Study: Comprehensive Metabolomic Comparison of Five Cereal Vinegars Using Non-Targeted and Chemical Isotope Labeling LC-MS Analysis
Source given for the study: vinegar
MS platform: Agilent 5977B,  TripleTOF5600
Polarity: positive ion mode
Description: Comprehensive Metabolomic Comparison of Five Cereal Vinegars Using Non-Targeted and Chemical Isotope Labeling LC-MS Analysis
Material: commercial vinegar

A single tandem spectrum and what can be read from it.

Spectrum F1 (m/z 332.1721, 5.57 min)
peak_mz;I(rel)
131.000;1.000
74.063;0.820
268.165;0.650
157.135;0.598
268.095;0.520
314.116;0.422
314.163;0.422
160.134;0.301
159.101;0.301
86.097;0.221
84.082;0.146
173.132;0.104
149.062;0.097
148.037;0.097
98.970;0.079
Precursor loses H2O to 314.163. Fragments with one fitting formula: 160.134 C8H18NO2+, 86.097 C5H12N+, 84.082 C5H10N+. Often a marker: 86.097 (leucine or isoleucine immonium); isomers are possible. No formula scored well. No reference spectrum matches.
